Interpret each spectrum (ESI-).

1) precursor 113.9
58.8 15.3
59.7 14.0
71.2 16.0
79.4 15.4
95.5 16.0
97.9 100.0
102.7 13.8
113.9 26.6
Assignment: Reads as inorganic or metal-containing ion. A better scan would help confirm this. Estimated probability 0.61. It comes off at 402 s. Energy setting: 57.

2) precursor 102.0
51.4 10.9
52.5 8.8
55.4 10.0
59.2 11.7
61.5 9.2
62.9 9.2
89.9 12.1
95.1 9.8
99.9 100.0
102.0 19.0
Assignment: Tentative composition C3H4NO3-. A better scan would help confirm this. It comes off at 581 s. Energy setting: 57.

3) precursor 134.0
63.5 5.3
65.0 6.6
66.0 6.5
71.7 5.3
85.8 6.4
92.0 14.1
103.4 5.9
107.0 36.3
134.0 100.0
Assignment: [M-H]- of C5H5N5; best candidate, uncertain: Adenine, Nc1nc[nH]c2ncnc1-2. A better scan would help confirm this. Estimated probability 0.69. It comes off at 269 s. Energy setting: 57.
Possible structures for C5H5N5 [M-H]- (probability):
- 69% Adenine, Nc1nc[nH]c2ncnc1-2
- 4% 1H-Pyrazolo[3,4-d]pyrimidin-4-amine, Nc1ncnc2[nH]ncc12
- 27% something else

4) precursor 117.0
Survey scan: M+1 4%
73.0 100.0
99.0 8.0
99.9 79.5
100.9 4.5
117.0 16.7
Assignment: [M-H]- of C4H6O4; best candidate, uncertain: Succinic acid, O=C(O)CCC(=O)O. A better scan would help confirm this. Estimated probability 0.60. It comes off at 721 s. Energy setting: 57.
Possible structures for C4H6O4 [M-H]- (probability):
- 60% Succinic acid, O=C(O)CCC(=O)O
- 40% something else

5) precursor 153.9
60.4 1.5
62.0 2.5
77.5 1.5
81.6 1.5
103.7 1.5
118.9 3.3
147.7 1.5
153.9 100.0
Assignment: Reads as inorganic or metal-containing ion. A better scan would help confirm this. Estimated probability 0.75. It comes off at 413 s. Energy setting: 57.

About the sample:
Organism listed for the study: Eggerthella lenta
Instrument: Thermo Q Exactive HF hybrid Orbitrap
Sample: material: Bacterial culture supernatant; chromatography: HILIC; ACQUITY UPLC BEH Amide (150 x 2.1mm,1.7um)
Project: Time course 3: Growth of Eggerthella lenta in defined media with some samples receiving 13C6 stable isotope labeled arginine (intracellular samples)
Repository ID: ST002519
